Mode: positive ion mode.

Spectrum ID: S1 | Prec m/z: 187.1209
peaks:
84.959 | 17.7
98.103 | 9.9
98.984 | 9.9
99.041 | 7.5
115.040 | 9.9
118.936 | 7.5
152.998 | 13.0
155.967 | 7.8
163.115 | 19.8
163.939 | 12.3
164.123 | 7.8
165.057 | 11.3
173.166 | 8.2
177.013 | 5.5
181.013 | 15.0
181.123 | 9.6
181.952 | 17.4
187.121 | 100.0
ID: Composition C10H16N2Na+; not identified further. Another ion of the same compound would help confirm this. Some main peaks are unassigned, so the spectrum may be mixed. RT 244 s.

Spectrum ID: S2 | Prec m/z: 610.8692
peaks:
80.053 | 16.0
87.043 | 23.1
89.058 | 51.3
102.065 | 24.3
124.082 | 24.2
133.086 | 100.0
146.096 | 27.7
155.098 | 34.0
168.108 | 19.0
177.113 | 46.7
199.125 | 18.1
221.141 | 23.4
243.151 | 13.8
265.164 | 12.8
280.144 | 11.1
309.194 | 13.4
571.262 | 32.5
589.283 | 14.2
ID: Low-mass fragments fit 146.096 C10H12N+, 102.065 C3H8N3O+, 87.043 C4H7O2+. RT 244 s.

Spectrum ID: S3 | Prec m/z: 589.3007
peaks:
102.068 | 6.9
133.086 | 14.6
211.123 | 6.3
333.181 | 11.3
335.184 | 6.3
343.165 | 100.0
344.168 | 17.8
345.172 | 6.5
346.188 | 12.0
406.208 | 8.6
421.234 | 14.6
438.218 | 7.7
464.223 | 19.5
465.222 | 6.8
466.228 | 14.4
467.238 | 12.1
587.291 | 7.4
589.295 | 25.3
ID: Tentatively C=CC1=C(C)C(CC2=NC(=Cc3[nH]c(CC4NC(=O)C(C)=C4CC)c(C)c3CCC(=O)O)C(CCC(=O)O)=C2C)NC1=O (C33H40N4O6, [M+H]+). Class: Tetrapyrroles and derivatives. (p = 0.50). RT 244 s.
Assigned peaks: 211.123 = C14H15N2+ | 333.181 = C18H25N2O4+ | 335.184 = C19H27O5+ | 343.165 = C19H23N2O4+ | 438.218 = C28H28N3O2+ | 464.223 = C31H30NO3+
Ranked candidates for C33H40N4O6 [M+H]+: C=CC1=C(C)C(CC2=NC(=Cc3[nH]c(CC4NC(=O)C(C)=C4CC)c(C)c3CCC(=O)O)C(CCC(=O)O)=C2C)NC1=O: 0.50 | none of these: 0.50

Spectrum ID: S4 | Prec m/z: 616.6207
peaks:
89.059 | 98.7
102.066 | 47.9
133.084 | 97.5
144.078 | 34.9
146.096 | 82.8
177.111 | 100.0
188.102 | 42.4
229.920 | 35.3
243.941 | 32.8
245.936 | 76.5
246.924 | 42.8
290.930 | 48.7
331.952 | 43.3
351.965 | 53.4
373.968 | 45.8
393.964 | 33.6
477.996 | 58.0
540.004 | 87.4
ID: Low-mass fragments fit 146.096 C10H12N+, 89.059 C4H9O2+. Often a marker: 89.059 (polyethylene glycol unit); isomers are possible. RT 244 s.

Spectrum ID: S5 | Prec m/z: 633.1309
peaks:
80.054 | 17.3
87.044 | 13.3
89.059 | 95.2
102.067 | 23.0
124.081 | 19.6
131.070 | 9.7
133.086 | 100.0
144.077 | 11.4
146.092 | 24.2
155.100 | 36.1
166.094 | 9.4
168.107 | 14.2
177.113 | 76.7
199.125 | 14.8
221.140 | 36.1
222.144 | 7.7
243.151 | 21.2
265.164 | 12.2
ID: Low-mass fragments fit 89.059 C4H9O2+, 87.044 C4H7O2+. Often a marker: 89.059 (polyethylene glycol unit); isomers are possible. RT 245 s.

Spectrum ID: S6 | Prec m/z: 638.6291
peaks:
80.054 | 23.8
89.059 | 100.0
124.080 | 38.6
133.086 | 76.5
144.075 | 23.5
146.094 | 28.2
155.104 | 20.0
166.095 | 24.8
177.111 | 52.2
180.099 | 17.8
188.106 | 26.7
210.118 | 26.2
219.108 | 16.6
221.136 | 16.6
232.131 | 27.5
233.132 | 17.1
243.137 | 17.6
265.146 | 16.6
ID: Low-mass fragments fit 89.059 C4H9O2+. Often a marker: 89.059 (polyethylene glycol unit); isomers are possible. RT 245 s.

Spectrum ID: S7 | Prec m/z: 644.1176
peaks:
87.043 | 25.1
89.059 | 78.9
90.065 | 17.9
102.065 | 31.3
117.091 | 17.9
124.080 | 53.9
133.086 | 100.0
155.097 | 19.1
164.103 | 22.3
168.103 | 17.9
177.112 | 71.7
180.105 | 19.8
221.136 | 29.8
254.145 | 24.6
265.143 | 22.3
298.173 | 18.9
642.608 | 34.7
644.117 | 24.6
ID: Low-mass fragments fit 168.103 C9H14NO2+, 102.065 C3H8N3O+, 89.059 C4H9O2+, 87.043 C4H7O2+. Often a marker: 89.059 (polyethylene glycol unit); isomers are possible. RT 245 s.

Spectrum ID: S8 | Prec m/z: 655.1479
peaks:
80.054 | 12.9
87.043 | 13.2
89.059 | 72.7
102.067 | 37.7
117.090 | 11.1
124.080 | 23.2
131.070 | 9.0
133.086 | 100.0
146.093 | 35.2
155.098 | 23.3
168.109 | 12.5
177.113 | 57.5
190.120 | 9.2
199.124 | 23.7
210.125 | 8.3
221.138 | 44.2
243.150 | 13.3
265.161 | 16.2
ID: Low-mass fragments fit 89.059 C4H9O2+, 87.043 C4H7O2+. Often a marker: 89.059 (polyethylene glycol unit); isomers are possible. RT 246 s.

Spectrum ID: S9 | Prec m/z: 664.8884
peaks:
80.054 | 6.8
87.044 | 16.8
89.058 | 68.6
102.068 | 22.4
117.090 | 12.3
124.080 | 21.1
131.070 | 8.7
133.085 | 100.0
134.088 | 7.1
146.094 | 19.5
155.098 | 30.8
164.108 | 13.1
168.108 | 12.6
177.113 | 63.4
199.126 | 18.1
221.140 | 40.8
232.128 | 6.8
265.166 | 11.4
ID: Low-mass fragments fit 164.108 C10H14NO+, 87.044 C4H7O2+. RT 247 s.

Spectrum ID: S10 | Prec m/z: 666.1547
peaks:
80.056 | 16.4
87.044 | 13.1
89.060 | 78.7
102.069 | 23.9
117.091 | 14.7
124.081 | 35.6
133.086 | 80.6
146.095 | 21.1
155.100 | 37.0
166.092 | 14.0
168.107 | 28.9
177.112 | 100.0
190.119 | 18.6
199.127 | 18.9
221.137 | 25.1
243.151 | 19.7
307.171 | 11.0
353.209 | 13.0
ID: Low-mass fragments fit 89.060 C4H9O2+, 87.044 C4H7O2+. Often a marker: 89.060 (polyethylene glycol unit); isomers are possible. RT 247 s.

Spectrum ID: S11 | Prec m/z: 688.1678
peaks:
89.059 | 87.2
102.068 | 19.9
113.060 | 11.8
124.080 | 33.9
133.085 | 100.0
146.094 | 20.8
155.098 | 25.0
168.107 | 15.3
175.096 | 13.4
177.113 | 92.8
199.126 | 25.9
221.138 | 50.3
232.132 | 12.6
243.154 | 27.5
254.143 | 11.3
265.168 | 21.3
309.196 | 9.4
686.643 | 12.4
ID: Low-mass fragments fit 89.059 C4H9O2+. Often a marker: 89.059 (polyethylene glycol unit); isomers are possible. RT 248 s.

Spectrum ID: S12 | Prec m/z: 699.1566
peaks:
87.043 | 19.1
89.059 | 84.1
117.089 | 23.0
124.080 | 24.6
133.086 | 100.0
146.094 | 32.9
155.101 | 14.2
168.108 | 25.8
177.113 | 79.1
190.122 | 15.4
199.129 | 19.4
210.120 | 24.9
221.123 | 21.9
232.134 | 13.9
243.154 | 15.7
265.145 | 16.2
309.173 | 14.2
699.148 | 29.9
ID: Low-mass fragments fit 89.059 C4H9O2+, 87.043 C4H7O2+. Often a marker: 89.059 (polyethylene glycol unit); isomers are possible. RT 248 s.

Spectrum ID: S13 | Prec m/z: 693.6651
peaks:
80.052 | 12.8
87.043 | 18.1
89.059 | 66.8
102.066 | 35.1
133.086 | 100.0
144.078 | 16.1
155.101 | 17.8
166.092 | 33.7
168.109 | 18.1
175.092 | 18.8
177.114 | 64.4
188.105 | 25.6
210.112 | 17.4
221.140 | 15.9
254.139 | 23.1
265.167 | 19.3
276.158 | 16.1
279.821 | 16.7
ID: Low-mass fragments fit 89.059 C4H9O2+, 87.043 C4H7O2+. Often a marker: 89.059 (polyethylene glycol unit); isomers are possible. RT 249 s.

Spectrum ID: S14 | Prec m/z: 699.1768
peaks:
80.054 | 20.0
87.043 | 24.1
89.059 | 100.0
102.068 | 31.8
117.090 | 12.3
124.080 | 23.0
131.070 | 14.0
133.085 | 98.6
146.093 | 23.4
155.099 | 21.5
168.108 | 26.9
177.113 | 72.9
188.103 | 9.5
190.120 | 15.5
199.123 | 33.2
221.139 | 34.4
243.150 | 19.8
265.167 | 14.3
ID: Low-mass fragments fit 89.059 C4H9O2+, 87.043 C4H7O2+. Often a marker: 89.059 (polyethylene glycol unit); isomers are possible. RT 249 s.

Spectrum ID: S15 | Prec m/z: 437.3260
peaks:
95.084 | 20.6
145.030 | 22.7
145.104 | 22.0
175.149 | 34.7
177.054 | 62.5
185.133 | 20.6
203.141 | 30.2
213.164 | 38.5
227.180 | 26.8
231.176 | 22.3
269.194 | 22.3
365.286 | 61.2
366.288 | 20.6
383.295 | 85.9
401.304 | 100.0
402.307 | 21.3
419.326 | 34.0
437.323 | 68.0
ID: Likely formula C26H44O5 ([M+H]+, ion C26H45O5+). Class: Steroids and steroid derivatives. (p = 0.82). RT 249 s.
Assigned peaks: 95.084 = C7H11+ | 175.149 = C13H19+ | 177.054 = C10H9O3+ | 185.133 = C14H17+ | 213.164 = C16H21+ | 227.180 = C17H23+ | 231.176 = C16H23O+ | 365.286 = C26H37O+ (loss of H8O4) | 383.295 = C26H39O2+ (loss of 3 H2O) | 401.304 = C26H41O3+ (loss of 2 H2O) | 437.323 = precursor
Ranked candidates for C26H44O5 [M+H]+: Certonardosterol B3, CC(C=CC(C)C1CC(O)C2C3CC(O)C4C(O)C(O)CCC4(C)C3CCC12C)CO: 0.06 | CCC1C(O)C2C3CCC(C(C)CCC(=O)O)C3(C)CC(O)C2C2(C)CCC(O)CC12: 0.03 | CC(CCCCC(=O)O)C1CCC2C3C(O)C(O)C4CC(O)CCC4(C)C3CCC12C: 0.03 | CC(CC(O)C1CCO1)C1CCC2C3C(O)CC4CC(O)CCC4(C)C3CC(O)C12C: 0.03 | none of these: 0.85

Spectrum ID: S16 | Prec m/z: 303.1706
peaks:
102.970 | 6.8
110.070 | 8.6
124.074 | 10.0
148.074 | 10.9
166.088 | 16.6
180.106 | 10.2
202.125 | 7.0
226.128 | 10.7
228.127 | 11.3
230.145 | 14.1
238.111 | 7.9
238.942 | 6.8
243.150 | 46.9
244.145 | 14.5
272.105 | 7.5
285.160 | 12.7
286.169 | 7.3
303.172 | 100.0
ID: Likely formula C17H22N2O3 ([M+H]+, ion C17H23N2O3+). (p = 0.79). RT 249 s.
Assigned peaks: 166.088 = C9H12NO2+ | 243.150 = C15H19N2O+ (loss of C2H4O2) | 285.160 = C17H21N2O2+ (loss of H2O) | 303.172 = precursor

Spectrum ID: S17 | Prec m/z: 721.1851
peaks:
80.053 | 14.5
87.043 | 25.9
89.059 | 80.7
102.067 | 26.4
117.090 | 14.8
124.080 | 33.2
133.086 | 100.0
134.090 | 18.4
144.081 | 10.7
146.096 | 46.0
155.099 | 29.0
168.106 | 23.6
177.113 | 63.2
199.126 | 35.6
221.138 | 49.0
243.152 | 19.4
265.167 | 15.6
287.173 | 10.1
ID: Low-mass fragments fit 144.081 C10H10N+, 89.059 C4H9O2+, 87.043 C4H7O2+. Often a marker: 89.059 (polyethylene glycol unit); isomers are possible. RT 250 s.

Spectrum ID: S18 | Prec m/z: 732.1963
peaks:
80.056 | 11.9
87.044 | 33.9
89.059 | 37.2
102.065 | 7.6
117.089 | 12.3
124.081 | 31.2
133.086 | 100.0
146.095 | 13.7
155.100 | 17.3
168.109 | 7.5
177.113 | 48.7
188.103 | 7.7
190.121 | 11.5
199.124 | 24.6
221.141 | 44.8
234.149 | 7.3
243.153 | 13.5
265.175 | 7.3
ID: Tentative composition C37H34NO15+. A better scan would help confirm this. (p = 0.74). RT 251 s.
Assigned peaks: 87.044 = C4H7O2+ | 89.059 = C4H9O2+ | 133.086 = C6H13O3+ | 177.113 = C8H17O4+ | 190.121 = C12H16NO+ | 234.149 = C14H20NO2+

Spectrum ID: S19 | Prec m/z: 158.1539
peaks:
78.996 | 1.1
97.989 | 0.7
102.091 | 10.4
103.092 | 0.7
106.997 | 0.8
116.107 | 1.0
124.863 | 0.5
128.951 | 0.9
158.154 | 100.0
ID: Likely formula C9H19NO ([M+H]+, ion C9H20NO+). A better scan would help confirm this. (p = 0.74). RT 252 s.
Assigned peaks: 102.091 = C5H12NO+ (loss of C4H8) | 116.107 = C6H14NO+ (loss of C3H6) | 158.154 = precursor

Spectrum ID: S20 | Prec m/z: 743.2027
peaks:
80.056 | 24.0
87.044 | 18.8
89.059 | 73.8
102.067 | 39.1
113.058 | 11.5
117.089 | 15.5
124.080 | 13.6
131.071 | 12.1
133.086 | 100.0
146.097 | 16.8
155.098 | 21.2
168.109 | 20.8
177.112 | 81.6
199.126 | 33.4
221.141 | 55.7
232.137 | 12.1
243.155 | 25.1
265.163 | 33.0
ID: Low-mass fragments fit 146.097 C10H12N+, 89.059 C4H9O2+, 87.044 C4H7O2+. Often a marker: 89.059 (polyethylene glycol unit); isomers are possible. RT 252 s.

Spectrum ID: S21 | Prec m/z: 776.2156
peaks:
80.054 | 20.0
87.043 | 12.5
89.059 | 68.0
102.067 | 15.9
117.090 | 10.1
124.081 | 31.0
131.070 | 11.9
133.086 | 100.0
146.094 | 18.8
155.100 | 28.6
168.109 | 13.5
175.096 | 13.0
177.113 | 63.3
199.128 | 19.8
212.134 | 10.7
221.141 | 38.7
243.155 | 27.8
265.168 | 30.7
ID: Low-mass fragments fit 89.059 C4H9O2+, 87.043 C4H7O2+. Often a marker: 89.059 (polyethylene glycol unit); isomers are possible. RT 253 s.

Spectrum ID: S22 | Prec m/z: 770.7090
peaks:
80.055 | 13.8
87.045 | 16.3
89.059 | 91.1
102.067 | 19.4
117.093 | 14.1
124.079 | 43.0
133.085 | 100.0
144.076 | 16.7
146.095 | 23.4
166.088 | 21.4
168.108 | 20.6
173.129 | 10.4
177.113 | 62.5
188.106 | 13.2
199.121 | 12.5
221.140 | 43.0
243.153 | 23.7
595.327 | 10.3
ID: Low-mass fragments fit 166.088 C9H12NO2+, 144.076 C5H10N3O2+, 89.059 C4H9O2+, 87.045 C4H7O2+. Often a marker: 89.059 (polyethylene glycol unit); isomers are possible. RT 253 s.

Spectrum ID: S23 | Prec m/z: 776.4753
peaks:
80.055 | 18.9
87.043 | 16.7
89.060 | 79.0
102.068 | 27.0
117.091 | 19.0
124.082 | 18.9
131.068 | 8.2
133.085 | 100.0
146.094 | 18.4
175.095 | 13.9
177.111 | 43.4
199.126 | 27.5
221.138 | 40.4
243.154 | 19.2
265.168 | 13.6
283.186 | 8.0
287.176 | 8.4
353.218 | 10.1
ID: Low-mass fragments fit 89.060 C4H9O2+, 87.043 C4H7O2+. Often a marker: 89.060 (polyethylene glycol unit); isomers are possible. RT 254 s.

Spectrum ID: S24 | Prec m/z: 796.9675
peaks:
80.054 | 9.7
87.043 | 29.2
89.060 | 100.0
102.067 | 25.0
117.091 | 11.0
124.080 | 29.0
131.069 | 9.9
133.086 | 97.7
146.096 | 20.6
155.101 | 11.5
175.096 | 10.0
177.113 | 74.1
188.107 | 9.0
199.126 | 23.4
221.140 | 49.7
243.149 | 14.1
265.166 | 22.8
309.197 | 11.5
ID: Low-mass fragments fit 89.060 C4H9O2+, 87.043 C4H7O2+. Often a marker: 89.060 (polyethylene glycol unit); isomers are possible. RT 254 s.

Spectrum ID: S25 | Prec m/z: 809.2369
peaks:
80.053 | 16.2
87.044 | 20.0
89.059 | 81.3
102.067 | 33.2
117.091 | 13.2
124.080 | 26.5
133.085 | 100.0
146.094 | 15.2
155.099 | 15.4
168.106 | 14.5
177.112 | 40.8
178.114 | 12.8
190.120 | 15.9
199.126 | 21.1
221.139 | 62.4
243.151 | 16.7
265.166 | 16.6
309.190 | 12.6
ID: Low-mass fragments fit 89.059 C4H9O2+, 87.044 C4H7O2+. Often a marker: 89.059 (polyethylene glycol unit); isomers are possible. RT 255 s.

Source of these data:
Source: Homo sapiens
Instrument: impact
Preparation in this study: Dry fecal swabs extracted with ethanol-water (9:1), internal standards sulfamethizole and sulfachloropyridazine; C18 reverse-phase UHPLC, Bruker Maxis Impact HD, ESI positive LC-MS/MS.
Clinical group: healthy
Time: day 6
Material: feces
Method: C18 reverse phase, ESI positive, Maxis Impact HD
Extract: ethanol-water (9:1)
Title: Malawi Legume Study
